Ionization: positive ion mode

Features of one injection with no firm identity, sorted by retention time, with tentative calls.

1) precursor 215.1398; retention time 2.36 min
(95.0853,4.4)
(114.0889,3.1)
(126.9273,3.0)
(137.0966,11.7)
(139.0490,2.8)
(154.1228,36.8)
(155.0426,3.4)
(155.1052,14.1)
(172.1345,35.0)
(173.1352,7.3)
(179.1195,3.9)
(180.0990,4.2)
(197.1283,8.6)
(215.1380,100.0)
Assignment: Ion formula C10H19N2O3+; adduct and structure open. A better scan would help confirm this.

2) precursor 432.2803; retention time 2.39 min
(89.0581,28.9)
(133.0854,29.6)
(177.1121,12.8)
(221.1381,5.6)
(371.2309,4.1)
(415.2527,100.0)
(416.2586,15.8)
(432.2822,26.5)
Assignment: [M+NH4]+ of C18H38O10, probably Nonaethylene glycol, OCCOCCOCCOCCOCCOCCOCCOCCOCCO. Likely class: Organooxygen compounds.
Candidates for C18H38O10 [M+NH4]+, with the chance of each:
Nonaethylene glycol, OCCOCCOCCOCCOCCOCCOCCOCCOCCO, p=0.87
none of these, p=0.13
Peak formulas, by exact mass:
133.0854 = C6H13O3+ from *CCOCCOCCO
177.1121 = C8H17O4+ from *CCOCCOCCOCCO
221.1381 = C10H21O5+ from *CCOCCOCCOCCOCCO
415.2527 = C18H39O10+ (NH3 lost)
432.2822 = C18H42NO10+ (precursor)

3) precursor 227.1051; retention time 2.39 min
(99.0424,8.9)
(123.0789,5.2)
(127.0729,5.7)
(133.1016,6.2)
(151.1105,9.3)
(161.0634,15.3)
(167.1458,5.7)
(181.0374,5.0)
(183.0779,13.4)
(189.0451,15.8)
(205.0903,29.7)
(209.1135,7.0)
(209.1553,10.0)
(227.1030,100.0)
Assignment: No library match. No confident formula. Low-mass fragments fit 133.1016 C10H13+.

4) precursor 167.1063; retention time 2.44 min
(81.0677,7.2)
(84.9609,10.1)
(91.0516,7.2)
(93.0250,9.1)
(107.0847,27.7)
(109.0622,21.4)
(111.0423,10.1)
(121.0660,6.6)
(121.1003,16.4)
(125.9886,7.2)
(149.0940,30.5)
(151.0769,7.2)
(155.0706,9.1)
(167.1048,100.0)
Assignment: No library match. No confident formula. Losses from the precursor: CH2O2 to 121.1003, C2H4O2 to 107.0847. Low-mass fragments fit 121.1003 C9H13+, 107.0847 C8H11+.

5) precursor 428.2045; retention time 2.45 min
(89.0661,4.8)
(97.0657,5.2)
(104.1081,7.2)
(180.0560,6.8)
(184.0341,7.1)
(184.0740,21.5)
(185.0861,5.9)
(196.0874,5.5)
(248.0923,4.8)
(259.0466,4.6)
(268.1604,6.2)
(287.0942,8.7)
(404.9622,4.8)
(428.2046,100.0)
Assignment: Ion formula probably C17H35NO9P+. A better scan would help confirm this.

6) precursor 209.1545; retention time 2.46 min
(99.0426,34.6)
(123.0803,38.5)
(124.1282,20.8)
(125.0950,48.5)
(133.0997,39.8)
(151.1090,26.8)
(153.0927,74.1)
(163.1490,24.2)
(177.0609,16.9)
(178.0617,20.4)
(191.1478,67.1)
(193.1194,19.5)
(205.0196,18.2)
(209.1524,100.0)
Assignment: Ion formula C13H21O2+; adduct and structure open. A better scan would help confirm this.

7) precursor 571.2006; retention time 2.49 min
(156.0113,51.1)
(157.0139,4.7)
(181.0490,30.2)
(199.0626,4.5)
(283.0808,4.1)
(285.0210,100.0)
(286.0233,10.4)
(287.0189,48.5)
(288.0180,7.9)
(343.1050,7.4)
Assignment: Ion formula C26H35O14+; adduct and structure open. A better scan would help confirm this.

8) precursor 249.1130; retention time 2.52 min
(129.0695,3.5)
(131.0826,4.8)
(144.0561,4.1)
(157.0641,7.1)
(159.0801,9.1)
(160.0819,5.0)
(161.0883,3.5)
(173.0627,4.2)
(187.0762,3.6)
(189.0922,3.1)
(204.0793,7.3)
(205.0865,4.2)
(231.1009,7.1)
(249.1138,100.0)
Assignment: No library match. No confident formula. Losses from the precursor: H2O to 231.1009, C2H4O2 to 189.0922. Low-mass fragments fit 129.0695 C10H9+.

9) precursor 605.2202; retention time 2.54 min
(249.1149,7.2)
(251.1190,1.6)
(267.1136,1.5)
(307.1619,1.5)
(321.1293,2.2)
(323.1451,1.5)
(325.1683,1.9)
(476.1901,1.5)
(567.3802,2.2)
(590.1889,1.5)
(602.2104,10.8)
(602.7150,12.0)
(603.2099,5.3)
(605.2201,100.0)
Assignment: Ion formula C28H38NaO13+; adduct and structure open. A better scan would help confirm this.

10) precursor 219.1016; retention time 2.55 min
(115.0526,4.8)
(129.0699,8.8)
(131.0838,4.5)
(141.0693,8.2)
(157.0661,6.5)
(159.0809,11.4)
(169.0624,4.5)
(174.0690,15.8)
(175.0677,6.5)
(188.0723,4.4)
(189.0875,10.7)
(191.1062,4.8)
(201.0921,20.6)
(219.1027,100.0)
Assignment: Ion formula C13H15O3+; adduct and structure open.

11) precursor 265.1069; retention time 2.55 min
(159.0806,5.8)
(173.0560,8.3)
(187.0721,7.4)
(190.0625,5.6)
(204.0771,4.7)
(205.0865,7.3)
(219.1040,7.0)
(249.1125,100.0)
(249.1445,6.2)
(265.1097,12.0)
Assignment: Ion formula probably C14H17O5+. A better scan would help confirm this.

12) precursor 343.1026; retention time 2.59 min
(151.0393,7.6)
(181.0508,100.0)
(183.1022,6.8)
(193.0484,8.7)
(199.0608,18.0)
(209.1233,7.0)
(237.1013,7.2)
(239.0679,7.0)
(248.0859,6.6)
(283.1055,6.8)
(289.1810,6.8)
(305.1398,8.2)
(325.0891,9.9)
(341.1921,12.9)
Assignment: Ion formula probably C15H19O9+.

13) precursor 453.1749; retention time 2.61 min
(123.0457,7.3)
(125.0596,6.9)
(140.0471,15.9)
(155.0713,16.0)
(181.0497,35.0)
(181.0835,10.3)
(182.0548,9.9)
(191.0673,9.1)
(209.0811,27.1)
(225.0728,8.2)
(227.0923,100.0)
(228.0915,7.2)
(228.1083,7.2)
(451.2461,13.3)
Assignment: Ion formula probably C22H29O10+. A better scan would help confirm this.

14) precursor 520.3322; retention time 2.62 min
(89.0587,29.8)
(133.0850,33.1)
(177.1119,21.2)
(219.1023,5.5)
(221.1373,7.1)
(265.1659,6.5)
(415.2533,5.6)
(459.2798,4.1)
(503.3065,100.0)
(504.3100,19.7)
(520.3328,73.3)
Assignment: [M+NH4]+ of C22H46O12, probably undecaethylene glycol, OCCOCCOCCOCCOCCOCCOCCOCCOCCOCCOCCO. Likely class: Organooxygen compounds.
Candidates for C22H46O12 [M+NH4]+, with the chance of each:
undecaethylene glycol, OCCOCCOCCOCCOCCOCCOCCOCCOCCOCCOCCO, p=0.86
none of these, p=0.14
Peak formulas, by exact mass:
89.0587 = C4H9O2+ from *CCOCCO
133.0850 = C6H13O3+ from *CCOCCOCCO
177.1119 = C8H17O4+ from *CCOCCOCCOCCO
221.1373 = C10H21O5+ from *CCOCCOCCOCCOCCO
415.2533 = C18H39O10+ from *OCCOCCOCCOCCOCCOCCOCCOCCOCCO
459.2798 = C20H43O11+ from *OCCOCCOCCOCCOCCOCCOCCOCCOCCOCCO
503.3065 = C22H47O12+ (NH3 lost)
520.3328 = C22H50NO12+ (precursor)

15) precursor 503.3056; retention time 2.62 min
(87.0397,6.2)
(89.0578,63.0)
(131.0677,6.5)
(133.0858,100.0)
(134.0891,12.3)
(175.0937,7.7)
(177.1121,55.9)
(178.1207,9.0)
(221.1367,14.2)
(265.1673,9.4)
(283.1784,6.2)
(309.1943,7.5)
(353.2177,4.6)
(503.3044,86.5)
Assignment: [M+H]+ of C22H46O12, probably undecaethylene glycol, OCCOCCOCCOCCOCCOCCOCCOCCOCCOCCOCCO. Likely class: Organooxygen compounds. A better scan would help confirm this.
Candidates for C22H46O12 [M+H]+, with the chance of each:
undecaethylene glycol, OCCOCCOCCOCCOCCOCCOCCOCCOCCOCCOCCO, p=0.78
none of these, p=0.22
Peak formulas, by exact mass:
133.0858 = C6H13O3+ from *CCOCCOCCO
177.1121 = C8H17O4+ from *CCOCCOCCOCCO
353.2177 = C16H33O8+ from *CCOCCOCCOCCOCCOCCOCCOCCO
503.3044 = C22H47O12+ (precursor)

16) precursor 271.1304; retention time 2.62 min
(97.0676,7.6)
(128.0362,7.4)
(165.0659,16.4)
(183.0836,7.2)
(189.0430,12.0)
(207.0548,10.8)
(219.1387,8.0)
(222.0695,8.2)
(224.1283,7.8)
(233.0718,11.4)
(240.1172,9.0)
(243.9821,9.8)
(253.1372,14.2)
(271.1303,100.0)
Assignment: Ion formula probably C15H20NaO3+. A better scan would help confirm this.

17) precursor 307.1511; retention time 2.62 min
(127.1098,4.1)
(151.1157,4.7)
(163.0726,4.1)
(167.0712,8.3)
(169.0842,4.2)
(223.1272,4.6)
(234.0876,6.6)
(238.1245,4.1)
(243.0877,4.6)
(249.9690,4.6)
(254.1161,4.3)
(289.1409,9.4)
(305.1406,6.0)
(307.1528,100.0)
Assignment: Ion formula probably C15H24NaO5+.

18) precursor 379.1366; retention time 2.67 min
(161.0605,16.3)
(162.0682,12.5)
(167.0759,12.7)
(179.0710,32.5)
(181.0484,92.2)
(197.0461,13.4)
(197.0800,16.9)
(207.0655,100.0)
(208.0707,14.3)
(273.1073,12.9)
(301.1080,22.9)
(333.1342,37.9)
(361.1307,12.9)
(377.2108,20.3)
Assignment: Ion formula probably C17H24NaO8+.
Peak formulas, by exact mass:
162.0682 = C10H10O2+•
181.0484 = C9H9O4+
197.0800 = C10H13O4+
207.0655 = C11H11O4+

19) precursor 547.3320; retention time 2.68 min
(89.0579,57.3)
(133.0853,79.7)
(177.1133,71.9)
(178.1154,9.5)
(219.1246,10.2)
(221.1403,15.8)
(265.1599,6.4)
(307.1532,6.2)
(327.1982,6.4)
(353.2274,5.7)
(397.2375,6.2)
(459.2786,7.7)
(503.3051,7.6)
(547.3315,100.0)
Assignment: Ion formula C24H51O13+; adduct and structure open. A better scan would help confirm this.

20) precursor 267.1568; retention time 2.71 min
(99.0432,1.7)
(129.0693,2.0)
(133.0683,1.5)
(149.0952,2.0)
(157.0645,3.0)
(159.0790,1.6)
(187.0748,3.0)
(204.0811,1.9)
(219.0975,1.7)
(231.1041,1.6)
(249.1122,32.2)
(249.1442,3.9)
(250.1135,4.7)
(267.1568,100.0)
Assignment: Ion formula probably C13H24NaO4+. A better scan would help confirm this.

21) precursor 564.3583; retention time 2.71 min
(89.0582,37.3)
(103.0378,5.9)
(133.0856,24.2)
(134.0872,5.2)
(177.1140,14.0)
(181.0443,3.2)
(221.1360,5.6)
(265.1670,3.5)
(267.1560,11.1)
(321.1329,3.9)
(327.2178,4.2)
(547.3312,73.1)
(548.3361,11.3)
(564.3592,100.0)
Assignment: [M+NH4]+ of C24H50O13, probably dodecaethylene glycol, OCCOCCOCCOCCOCCOCCOCCOCCOCCOCCOCCOCCO. A better scan would help confirm this.
Candidates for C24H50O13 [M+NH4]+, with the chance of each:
dodecaethylene glycol, OCCOCCOCCOCCOCCOCCOCCOCCOCCOCCOCCOCCO, p=0.78
COC(COCCOCCOCCOCCOCCOCCOCCOCCOCCOCCO)OC, p=0.04
none of these, p=0.18
Peak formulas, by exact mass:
103.0378 = C4H7O3+
133.0856 = C6H13O3+ from *CCOCCOCCO
177.1140 = C11H15NO+•
547.3312 = C24H51O13+ (NH3 lost)
564.3592 = C24H54NO13+ (precursor)

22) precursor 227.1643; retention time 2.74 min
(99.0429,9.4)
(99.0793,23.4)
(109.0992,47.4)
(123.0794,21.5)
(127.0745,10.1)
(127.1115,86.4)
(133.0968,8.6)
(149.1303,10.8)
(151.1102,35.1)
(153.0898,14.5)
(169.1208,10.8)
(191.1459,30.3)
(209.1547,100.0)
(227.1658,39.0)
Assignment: Ion formula C13H23O3+; adduct and structure open. A better scan would help confirm this.

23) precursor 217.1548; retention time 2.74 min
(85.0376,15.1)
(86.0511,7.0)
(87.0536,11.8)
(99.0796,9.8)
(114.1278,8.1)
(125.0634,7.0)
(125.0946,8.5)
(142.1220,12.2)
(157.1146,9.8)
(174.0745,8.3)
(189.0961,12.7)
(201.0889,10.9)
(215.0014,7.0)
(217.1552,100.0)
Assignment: Ion formula probably C10H21N2O3+. A better scan would help confirm this.

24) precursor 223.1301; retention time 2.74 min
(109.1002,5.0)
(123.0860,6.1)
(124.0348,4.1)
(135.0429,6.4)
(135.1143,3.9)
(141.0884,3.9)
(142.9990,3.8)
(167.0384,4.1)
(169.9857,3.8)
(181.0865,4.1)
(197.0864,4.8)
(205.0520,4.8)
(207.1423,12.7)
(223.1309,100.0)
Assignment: Ion formula probably C11H20NaO3+. A better scan would help confirm this.

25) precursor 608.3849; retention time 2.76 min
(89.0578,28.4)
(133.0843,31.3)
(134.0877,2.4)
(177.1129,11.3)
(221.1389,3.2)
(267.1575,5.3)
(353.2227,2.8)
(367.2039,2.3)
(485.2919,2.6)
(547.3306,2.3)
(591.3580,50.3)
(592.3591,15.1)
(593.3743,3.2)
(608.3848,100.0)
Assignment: Ion formula C26H58NO14+; adduct and structure open. A better scan would help confirm this.

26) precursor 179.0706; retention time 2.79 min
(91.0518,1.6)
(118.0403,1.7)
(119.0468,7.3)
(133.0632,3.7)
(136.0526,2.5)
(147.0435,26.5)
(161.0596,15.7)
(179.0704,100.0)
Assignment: [M+H]+ of C10H10O3; best candidate, uncertain: Coniferyl aldehyde, COc1cc(C=CC=O)ccc1O. A better scan would help confirm this.
Candidates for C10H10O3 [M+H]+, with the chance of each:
Coniferyl aldehyde, COc1cc(C=CC=O)ccc1O, p=0.65
3-(3-hydroxy-4-methoxyphenyl)prop-2-enal, COc1ccc(C=CC=O)cc1O, p=0.04
none of these, p=0.31
Peak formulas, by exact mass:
147.0435 = C9H7O2+ (CH4O lost)
161.0596 = C10H9O2+ (H2O lost)
179.0704 = C10H11O3+ (precursor)

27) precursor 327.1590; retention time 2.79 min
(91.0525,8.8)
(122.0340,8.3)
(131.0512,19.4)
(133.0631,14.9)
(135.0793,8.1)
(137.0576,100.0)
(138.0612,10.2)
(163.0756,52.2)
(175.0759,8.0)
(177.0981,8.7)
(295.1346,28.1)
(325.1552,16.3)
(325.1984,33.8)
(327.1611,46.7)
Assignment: Ion formula C20H23O4+; adduct and structure open. A better scan would help confirm this. Much of the strong signal is not assigned to this ion.

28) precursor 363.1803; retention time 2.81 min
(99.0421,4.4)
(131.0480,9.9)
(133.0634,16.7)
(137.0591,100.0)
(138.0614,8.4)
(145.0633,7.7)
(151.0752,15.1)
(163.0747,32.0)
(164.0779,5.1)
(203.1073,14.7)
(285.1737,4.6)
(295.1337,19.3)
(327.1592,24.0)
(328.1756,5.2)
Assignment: [M+H]+ of C20H26O6, probably Secoisolariciresinol, COc1cc(CC(CO)C(CO)Cc2ccc(O)c(OC)c2)ccc1O. Likely class: Dibenzylbutane lignans.
Candidates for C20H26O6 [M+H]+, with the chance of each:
Secoisolariciresinol, COc1cc(CC(CO)C(CO)Cc2ccc(O)c(OC)c2)ccc1O, p=0.87
none of these, p=0.13
Peak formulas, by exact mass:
131.0480 = C9H7O+
137.0591 = C8H9O2+ from *Cc1ccc(O)c(OC)c1
151.0752 = C9H11O2+
163.0747 = C10H11O2+
295.1337 = C19H19O3+ (CH8O3 lost)
327.1592 = C20H23O4+ (2 H2O lost)

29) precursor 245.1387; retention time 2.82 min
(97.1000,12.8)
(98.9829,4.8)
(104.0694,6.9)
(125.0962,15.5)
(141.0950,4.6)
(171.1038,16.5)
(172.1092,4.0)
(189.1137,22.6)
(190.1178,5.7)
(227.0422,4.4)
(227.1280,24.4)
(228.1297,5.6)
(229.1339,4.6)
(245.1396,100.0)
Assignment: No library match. Candidate ion formulas, none certain: C13H17N4O+ 0.10. Losses from the precursor: H2O to 227.1280. Low-mass fragments fit 125.0962 C8H13O+.
